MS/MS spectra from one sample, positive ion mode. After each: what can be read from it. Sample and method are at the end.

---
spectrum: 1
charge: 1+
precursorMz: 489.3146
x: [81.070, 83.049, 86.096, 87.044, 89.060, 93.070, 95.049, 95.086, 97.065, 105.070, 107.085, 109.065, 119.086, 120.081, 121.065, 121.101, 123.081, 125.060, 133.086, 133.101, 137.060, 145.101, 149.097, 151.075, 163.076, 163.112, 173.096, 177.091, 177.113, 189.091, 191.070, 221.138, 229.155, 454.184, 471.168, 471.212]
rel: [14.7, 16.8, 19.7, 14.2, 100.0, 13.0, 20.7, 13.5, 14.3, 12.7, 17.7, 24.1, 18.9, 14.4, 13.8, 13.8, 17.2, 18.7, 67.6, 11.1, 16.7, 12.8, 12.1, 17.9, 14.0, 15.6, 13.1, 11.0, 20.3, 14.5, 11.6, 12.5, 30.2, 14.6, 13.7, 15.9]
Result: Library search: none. No confident formula. Low-mass fragments fit 163.112 C11H15O+, 151.075 C9H11O2+, 149.097 C10H13O+, 145.101 C11H13+, 137.060 C8H9O2+, 133.101 C10H13+, 133.086 C6H13O3+, 125.060 C7H9O2+, 123.081 C8H11O+, 121.101 C9H13+, 121.065 C8H9O+, 120.081 C8H10N+, 119.086 C9H11+, 109.065 C7H9O+, 107.085 C8H11+, 105.070 C8H9+, 97.065 C6H9O+, 95.086 C7H11+, 95.049 C6H7O+, 93.070 C7H9+, 89.060 C4H9O2+, 87.044 C4H7O2+, 86.096 C5H12N+, 83.049 C5H7O+, 81.070 C6H9+. Retention 5.5 min.

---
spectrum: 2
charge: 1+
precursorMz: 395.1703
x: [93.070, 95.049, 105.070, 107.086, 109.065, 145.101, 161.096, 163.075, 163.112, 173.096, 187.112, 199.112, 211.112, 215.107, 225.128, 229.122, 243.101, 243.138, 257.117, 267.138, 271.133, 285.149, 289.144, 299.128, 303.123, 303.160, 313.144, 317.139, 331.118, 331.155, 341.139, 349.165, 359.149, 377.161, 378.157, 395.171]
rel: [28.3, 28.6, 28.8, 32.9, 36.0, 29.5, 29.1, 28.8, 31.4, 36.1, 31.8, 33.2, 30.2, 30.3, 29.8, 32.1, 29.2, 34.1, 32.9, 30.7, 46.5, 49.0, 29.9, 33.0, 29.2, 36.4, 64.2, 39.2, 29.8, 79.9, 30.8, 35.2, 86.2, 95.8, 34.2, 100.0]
assignment: ["C7H9+", "C6H7O+", "C8H9+", "C8H11+", "C7H9O+", "C11H13+", "C11H13O+", "C10H11O2+", "C11H15O+", "C12H13O+", "C13H15O+", "C14H15O+ (loss of C6H12O7)", "C15H15O+ (loss of C5H12O7)", "C14H15O2+ (loss of C6H12O6)", "C16H17O+ (loss of C4H10O7)", "C15H17O2+ (loss of C5H10O6)", "C15H15O3+ (loss of C5H12O5)", "C16H19O2+ (loss of C4H8O6)", "C16H17O3+ (loss of C4H10O5)", "C18H19O2+ (loss of C2H8O6)", "C17H19O3+ (loss of C3H8O5)", "C18H21O3+ (loss of C2H6O5)", "C17H21O4+ (loss of C3H6O4)", "C18H19O4+ (loss of C2H8O4)", "C17H19O5+ (loss of C3H8O3)", "C18H23O4+ (loss of C2H4O4)", "C19H21O4+ (loss of CH6O4)", "C18H21O5+ (loss of C2H6O3)", "C18H19O6+ (loss of C2H8O2)", "C19H23O5+ (loss of CH2O2 + H2O)", "C20H21O5+ (loss of 3 H2O)", "C19H25O6+ (loss of CH2O2)", "C20H23O6+ (loss of 2 H2O)", null, null, "C20H27O8+ precursor"]
Result: Ion C20H27O8+, likely [M+H]+ of C20H26O8; structure open. Likely class: Prenol lipids. Retention 5.2 min.

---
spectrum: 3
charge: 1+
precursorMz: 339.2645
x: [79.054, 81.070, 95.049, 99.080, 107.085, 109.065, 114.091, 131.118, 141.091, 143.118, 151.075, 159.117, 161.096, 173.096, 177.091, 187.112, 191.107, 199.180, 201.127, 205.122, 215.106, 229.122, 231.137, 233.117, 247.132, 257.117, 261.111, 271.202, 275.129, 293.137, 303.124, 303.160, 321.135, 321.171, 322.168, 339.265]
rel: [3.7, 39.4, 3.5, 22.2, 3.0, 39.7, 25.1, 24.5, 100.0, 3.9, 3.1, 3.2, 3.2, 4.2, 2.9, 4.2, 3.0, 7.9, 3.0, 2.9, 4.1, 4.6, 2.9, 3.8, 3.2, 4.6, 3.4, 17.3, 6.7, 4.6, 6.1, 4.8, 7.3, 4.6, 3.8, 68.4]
assignment: [null, "C6H9+", null, "C6H11O+", null, "C7H9O+", "C6H12NO+", "C6H15N2O+", "C8H13O2+ (loss of C11H22N2O)", null, null, null, null, "C12H13O+ (loss of C7H22N2O2)", null, null, null, "C11H23N2O+ (loss of C8H12O2)", null, null, null, null, null, null, null, null, null, "C14H27N2O3+ (loss of C5H8)", null, null, null, null, null, null, null, "C19H35N2O3+ precursor"]
Result: Ion formula probably C19H35N2O3+. Retention 5.2 min.

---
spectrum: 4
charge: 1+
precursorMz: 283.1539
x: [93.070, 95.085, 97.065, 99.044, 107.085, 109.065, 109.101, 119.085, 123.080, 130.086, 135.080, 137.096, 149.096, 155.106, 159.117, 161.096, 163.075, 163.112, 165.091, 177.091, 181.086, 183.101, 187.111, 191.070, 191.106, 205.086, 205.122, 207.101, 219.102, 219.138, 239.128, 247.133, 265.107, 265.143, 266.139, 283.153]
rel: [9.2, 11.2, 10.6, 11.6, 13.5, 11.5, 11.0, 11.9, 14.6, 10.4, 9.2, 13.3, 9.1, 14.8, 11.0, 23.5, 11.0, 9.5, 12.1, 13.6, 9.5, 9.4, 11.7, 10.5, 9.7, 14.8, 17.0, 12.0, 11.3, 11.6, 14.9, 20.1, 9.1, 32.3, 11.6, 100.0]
assignment: ["C7H9+ (loss of C8H14O5)", "C7H11+ (loss of C8H12O5)", "C6H9O+ (loss of C9H14O4)", "C5H7O2+ (loss of C10H16O3)", "C8H11+ (loss of C7H12O5)", "C7H9O+ (loss of C8H14O4)", "C8H13+ (loss of C7H10O5)", "C9H11+ (loss of C6H12O5)", "C8H11O+ (loss of C7H12O4)", null, "C9H11O+ (loss of C6H12O4)", "C9H13O+ (loss of C6H10O4)", "C10H13O+ (loss of C5H10O4)", "C9H15O2+ (loss of C6H8O3)", "C12H15+ (loss of C3H8O5)", "C11H13O+ (loss of C4H10O4)", "C10H11O2+ (loss of C5H12O3)", "C11H15O+ (loss of C4H8O4)", "C10H13O2+ (loss of C5H10O3)", "C11H13O2+ (loss of C4H10O3)", "C10H13O3+ (loss of C5H10O2)", "C10H15O3+ (loss of C5H8O2)", "C13H15O+ (loss of C2H8O4)", null, "C12H15O2+ (loss of C3H8O3)", "C12H13O3+ (loss of C3H10O2)", "C13H17O2+ (loss of C2H6O3)", "C12H15O3+ (loss of C3H8O2)", "C13H15O3+ (loss of C2H8O2)", "C14H19O2+ (loss of CH2O2 + H2O)", "C13H19O4+ (loss of C2H4O)", "C15H19O3+ (loss of 2 H2O)", null, "C15H21O4+ (loss of H2O)", null, "C15H23O5+ precursor"]
Result: Ion C15H23O5+, likely [M+H]+ of C15H22O5; structure open. Retention 5.3 min.
Chance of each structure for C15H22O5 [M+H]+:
- artemisinin, CC1CCC2C(C)C(=O)OC3OC4(C)CCC1C32OO4, p=13%
- CCC1C(=O)OC2OC3(C)CCC4CCCC1C42OO3, p=7%
- CC1COC2OC3(C)CCC4C(C)C(=O)CC1C24OO3, p=6%
- CC1CCC2CC(=O)OC3(C)OC4(C)CCC1C23OO4, p=6%
- CC12CC3OC4CCC(=O)OC4CC3OC1CCCO2, p=5%
- none of these, p=63%

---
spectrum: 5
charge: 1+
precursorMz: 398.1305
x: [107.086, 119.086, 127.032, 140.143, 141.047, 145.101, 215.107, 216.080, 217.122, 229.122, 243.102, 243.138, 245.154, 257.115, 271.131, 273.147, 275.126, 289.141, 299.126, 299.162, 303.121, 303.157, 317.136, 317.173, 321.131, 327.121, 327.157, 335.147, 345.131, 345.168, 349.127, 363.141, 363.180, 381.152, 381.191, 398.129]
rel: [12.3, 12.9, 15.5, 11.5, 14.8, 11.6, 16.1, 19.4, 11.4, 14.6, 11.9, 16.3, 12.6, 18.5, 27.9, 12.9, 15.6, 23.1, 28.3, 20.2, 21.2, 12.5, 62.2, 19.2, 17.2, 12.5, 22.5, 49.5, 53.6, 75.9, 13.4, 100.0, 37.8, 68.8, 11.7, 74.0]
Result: Likely calcium adduct ion: CaC17H28NO5S+. Retention 5.4 min.

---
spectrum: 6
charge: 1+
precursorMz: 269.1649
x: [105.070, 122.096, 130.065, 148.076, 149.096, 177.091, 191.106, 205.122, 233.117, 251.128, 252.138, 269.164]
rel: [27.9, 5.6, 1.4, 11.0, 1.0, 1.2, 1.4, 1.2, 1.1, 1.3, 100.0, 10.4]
assignment: ["C8H9+ (piece *CCc1ccccc1)", "C8H12N+ (loss of C9H9NO)", null, "C9H10NO+ (loss of C8H11N)", null, null, null, null, null, null, "C17H18NO+ (loss of NH3)", "C17H21N2O+ precursor"]
Result: [M+H]+ of C17H20N2O, probably 2-(2-aminoethyl)-N-(2-phenylethyl)benzamide, NCCc1ccccc1C(=O)NCCc1ccccc1. Likely class: Benzene and substituted derivatives. Retention 5.3 min.
Chance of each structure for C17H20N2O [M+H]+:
- 2-(2-aminoethyl)-N-(2-phenylethyl)benzamide, NCCc1ccccc1C(=O)NCCc1ccccc1, p=74%
- none of these, p=26%

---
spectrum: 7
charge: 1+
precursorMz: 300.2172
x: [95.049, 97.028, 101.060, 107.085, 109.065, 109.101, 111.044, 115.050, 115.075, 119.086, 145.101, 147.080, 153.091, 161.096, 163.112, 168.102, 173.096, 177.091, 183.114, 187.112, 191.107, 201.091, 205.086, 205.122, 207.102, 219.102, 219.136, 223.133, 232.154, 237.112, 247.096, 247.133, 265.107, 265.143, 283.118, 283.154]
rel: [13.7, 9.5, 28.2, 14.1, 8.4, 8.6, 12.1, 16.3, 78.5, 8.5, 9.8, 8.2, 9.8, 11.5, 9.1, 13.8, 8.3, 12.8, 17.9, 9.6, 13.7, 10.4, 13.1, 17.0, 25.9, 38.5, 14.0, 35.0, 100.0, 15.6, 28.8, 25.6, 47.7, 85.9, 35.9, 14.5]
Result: Ion formula probably C16H30NO4+. Retention 5.4 min.

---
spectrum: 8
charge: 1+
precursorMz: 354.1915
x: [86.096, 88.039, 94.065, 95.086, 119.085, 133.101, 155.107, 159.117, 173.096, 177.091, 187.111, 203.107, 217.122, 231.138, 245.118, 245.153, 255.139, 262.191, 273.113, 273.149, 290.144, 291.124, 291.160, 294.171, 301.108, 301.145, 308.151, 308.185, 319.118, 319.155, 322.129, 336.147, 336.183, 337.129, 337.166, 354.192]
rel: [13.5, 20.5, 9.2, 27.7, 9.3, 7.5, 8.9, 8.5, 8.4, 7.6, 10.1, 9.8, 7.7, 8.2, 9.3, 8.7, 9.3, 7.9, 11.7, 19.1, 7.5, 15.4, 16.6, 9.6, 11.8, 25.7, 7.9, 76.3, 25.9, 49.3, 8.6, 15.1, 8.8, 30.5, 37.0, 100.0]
assignment: ["C5H12N+", "C3H6NO2+", "C6H8N+", "C7H11+", "C9H11+", "C10H13+", "C9H15O2+ (loss of C9H13NO4)", "C12H15+ (loss of C6H13NO6)", "C12H13O+ (loss of C6H15NO5)", "C11H13O2+ (loss of C7H15NO4)", "C13H15O+ (loss of C5H13NO5)", "C13H15O2+ (loss of C5H13NO4)", "C14H17O2+ (loss of C4H11NO4)", "C15H19O2+ (loss of C3H9NO4)", "C15H17O3+ (loss of C3H11NO3)", "C16H21O2+ (loss of C2H7NO4)", "C17H19O2+ (loss of CH9NO4)", null, null, "C17H21O3+ (loss of CH7NO3)", null, null, "C17H23O4+ (loss of CH5NO2)", null, null, null, null, "C17H26NO4+ (loss of CH2O2)", null, null, null, null, null, null, null, "C18H28NO6+ precursor"]
Result: Ion C18H28NO6+, likely [M+H]+ of C18H27NO6; structure open. Likely class: Carboxylic acids and derivatives. Retention 5.3 min.

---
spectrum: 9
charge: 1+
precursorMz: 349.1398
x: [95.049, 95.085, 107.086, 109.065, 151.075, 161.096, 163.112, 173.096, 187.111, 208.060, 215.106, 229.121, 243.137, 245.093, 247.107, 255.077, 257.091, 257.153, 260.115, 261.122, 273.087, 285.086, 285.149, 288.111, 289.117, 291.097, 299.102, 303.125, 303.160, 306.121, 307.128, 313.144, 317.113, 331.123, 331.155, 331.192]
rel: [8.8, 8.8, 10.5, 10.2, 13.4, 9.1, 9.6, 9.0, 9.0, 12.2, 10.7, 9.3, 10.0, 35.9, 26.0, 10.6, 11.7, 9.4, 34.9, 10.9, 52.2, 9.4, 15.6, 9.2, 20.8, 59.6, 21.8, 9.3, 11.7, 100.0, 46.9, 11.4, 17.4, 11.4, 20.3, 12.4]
assignment: ["C6H7O+", "C7H11+", "C8H11+", "C7H9O+", "C9H11O2+ (loss of C8H10N2O4)", "C11H13O+ (loss of C6H8N2O5)", "C11H15O+ (loss of C6H6N2O5)", "C12H13O+ (loss of C5H8N2O5)", "C13H15O+ (loss of C4H6N2O5)", "C10H10NO4+ (loss of C7H11NO2)", "C14H15O2+ (loss of C3H6N2O4)", "C15H17O2+ (loss of C2H4N2O4)", "C16H19O2+ (loss of CH2N2O4)", "C13H13N2O3+ (loss of C4H8O3)", "C13H15N2O3+ (loss of C4H6O3)", "C14H11N2O3+ (loss of C3H10O3)", "C14H13N2O3+ (loss of C3H8O3)", null, "C14H16N2O3+•", null, "C14H13N2O4+ (loss of C3H8O2)", "C15H13N2O4+ (loss of C2H8O2)", null, null, null, "C14H15N2O5+ (loss of C3H6O)", "C16H15N2O4+ (loss of CH6O2)", null, null, "C15H18N2O5+•", "C15H19N2O5+ (loss of C2H2O)", null, "C16H17N2O5+ (loss of CH4O)", null, null, null]
Result: Ion formula probably C17H21N2O6+. Retention 5.5 min.

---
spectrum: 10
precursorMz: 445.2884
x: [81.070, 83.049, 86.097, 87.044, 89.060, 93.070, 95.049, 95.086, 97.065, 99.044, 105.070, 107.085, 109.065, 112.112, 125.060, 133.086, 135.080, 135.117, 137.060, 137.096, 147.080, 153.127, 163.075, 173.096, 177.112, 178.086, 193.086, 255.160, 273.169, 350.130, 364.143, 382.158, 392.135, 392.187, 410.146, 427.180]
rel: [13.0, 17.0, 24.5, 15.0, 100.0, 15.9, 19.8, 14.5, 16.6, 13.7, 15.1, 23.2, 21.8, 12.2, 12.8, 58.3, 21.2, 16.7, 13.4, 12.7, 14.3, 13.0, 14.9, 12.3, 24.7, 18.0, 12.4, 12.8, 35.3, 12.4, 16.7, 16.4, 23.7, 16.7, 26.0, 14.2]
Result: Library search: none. No confident formula. Low-mass fragments fit 153.127 C10H17O+, 137.096 C9H13O+, 137.060 C8H9O2+, 135.117 C10H15+, 135.080 C9H11O+, 133.086 C6H13O3+, 125.060 C7H9O2+, 112.112 C7H14N+, 109.065 C7H9O+, 107.085 C8H11+, 105.070 C8H9+, 99.044 C5H7O2+, 97.065 C6H9O+, 95.086 C7H11+, 95.049 C6H7O+, 93.070 C7H9+, 89.060 C4H9O2+, 87.044 C4H7O2+, 86.097 C5H12N+, 83.049 C5H7O+, 81.070 C6H9+. Retention 5.3 min.

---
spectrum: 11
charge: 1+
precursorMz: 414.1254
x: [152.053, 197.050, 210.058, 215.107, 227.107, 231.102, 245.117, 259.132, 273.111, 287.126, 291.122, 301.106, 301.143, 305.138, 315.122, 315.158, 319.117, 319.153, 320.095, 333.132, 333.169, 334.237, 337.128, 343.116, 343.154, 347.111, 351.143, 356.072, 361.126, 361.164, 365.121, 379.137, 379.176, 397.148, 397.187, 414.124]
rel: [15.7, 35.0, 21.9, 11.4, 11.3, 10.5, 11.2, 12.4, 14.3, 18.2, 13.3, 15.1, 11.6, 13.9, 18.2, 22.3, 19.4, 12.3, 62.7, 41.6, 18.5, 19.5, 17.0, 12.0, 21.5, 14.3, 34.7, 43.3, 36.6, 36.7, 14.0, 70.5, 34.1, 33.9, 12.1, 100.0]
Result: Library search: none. No confident formula. Retention 5.2 min.

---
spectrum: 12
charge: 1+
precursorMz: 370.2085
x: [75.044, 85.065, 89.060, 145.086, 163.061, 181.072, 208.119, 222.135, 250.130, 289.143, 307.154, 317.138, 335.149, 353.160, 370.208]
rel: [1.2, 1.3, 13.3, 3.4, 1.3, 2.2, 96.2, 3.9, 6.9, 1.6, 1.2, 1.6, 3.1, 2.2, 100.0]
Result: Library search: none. No confident formula. Low-mass fragments fit 89.060 C4H9O2+. Retention 5.5 min.

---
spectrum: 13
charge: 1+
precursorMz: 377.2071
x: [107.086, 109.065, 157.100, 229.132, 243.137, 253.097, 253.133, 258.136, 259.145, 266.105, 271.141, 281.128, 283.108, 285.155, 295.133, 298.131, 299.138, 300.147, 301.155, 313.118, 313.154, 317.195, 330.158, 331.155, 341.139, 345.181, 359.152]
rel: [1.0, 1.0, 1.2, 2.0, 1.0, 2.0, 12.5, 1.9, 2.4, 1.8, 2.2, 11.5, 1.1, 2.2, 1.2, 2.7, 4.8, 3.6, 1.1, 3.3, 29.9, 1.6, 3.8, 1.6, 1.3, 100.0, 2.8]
assignment: [null, null, null, null, null, null, null, null, null, null, null, "C17H17N2O2+ (loss of C3H12O3)", null, null, null, null, "C17H19N2O3+ (loss of C3H10O2)", null, null, null, "C18H21N2O3+ (loss of C2H8O2)", null, null, null, null, "C19H25N2O4+ (loss of CH4O)", null]
Result: Ion C20H29N2O5+, likely [M+H]+ of C20H28N2O5; structure open. Retention 5.1 min.

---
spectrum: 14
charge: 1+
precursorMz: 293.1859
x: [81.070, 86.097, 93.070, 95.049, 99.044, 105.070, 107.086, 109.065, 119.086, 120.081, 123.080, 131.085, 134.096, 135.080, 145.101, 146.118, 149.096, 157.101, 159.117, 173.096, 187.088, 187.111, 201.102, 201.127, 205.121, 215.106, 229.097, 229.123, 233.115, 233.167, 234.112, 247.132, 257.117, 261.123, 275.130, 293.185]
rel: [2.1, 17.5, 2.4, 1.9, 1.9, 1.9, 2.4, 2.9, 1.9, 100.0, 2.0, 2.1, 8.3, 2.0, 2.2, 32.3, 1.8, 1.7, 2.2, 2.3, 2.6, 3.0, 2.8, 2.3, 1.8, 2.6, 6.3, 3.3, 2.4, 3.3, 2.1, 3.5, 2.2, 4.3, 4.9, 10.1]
assignment: [null, "C5H12N+", null, null, null, null, null, null, null, "C8H10N+ (loss of C8H15NO3)", null, null, "C9H12N+ (loss of C7H13NO3)", null, null, "C7H16NO2+ (loss of C9H9NO)", null, null, null, null, null, null, null, null, null, null, null, null, null, null, null, null, null, null, null, "C16H25N2O3+ precursor"]
Result: Tentatively COC(=O)C(CC(C)C)NC(=O)C(N)Cc1ccccc1 or a related isomer (C16H24N2O3, [M+H]+). Likely class: Carboxylic acids and derivatives. Retention 5.5 min.
Chance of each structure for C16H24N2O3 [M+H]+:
- COC(=O)C(CC(C)C)NC(=O)C(N)Cc1ccccc1, p=36%
- none of these, p=64%

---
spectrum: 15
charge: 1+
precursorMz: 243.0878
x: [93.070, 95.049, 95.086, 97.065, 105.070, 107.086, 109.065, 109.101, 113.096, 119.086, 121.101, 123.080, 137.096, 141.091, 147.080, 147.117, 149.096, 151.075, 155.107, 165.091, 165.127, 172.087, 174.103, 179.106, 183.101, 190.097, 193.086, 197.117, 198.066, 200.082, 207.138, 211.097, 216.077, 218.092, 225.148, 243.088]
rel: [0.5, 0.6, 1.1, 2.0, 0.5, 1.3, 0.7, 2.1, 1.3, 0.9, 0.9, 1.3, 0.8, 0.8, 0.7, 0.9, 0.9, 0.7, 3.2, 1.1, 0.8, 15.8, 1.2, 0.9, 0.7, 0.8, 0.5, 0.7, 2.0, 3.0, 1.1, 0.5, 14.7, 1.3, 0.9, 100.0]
assignment: [null, null, null, null, null, null, null, null, null, "C9H11+ (loss of C3N4O2)", null, null, null, null, "C10H11O+ (loss of C2N4O)", null, null, null, null, null, null, "C10H10N3+ (loss of C2HNO2)", null, null, null, null, null, null, "C11H8N3O+ (loss of CH3NO)", "C11H10N3O+ (loss of HNCO)", null, null, "C11H10N3O2+ (loss of HCN)", null, null, "C12H11N4O2+ precursor"]
Result: Likely lumichrome, Cc1cc2nc3[nH]c(=O)[nH]c(=O)c3nc2cc1C or a close isomer (C12H10N4O2, [M+H]+). Likely class: Pteridines and derivatives. Retention 5.3 min.

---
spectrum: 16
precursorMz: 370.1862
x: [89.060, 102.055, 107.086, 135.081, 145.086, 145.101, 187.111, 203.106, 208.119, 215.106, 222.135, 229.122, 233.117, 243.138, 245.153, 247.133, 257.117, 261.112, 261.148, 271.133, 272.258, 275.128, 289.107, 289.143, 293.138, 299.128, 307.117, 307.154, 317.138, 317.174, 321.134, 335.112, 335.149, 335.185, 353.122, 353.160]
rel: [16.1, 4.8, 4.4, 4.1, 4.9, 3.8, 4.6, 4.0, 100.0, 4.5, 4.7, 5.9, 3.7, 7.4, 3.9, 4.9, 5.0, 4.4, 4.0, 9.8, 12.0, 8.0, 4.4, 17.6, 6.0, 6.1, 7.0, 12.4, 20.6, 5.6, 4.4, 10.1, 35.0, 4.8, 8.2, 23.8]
assignment: ["C4H9O2+", null, "C8H11+", "C9H11O+", "C7H13O3+", null, "C13H15O+ (loss of C5H13NO6)", "C13H15O2+ (loss of C5H13NO5)", null, null, null, "C15H17O2+ (loss of C3H11NO5)", null, "C16H19O2+ (loss of C2H9NO5)", null, "C15H19O3+ (loss of C3H9NO4)", "C16H17O3+ (loss of C2H11NO4)", "C15H17O4+ (loss of C3H11NO3)", null, "C17H19O3+ (loss of CH9NO4)", null, "C16H19O4+ (loss of C2H9NO3)", "C16H17O5+ (loss of C2H11NO2)", "C17H21O4+ (loss of CH7NO3)", "C16H21O5+ (loss of C2H7NO2)", "C18H19O4+ (loss of H9NO3)", "C16H19O6+ (loss of C2H9NO)", "C17H23O5+ (loss of CH5NO2)", "C18H21O5+ (loss of 2 H2O + NH3)", null, "C17H21O6+ (loss of CH7NO)", null, "C18H23O6+ (loss of H2O + NH3)", null, null, "C18H25O7+ (loss of NH3)"]
Result: Ion C18H28NO7+, likely [M+NH4]+ of C18H24O7; structure open. Retention 5.4 min.

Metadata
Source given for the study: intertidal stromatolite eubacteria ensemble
Mass spectrometer: Q Exactive
Study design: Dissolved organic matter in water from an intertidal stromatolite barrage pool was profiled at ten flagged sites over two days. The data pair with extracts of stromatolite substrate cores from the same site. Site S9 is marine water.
Site: S9
Extract: methanol (100%)
Setting: marine water
Method: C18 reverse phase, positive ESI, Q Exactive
Material: pool water (dissolved organic matter)
Data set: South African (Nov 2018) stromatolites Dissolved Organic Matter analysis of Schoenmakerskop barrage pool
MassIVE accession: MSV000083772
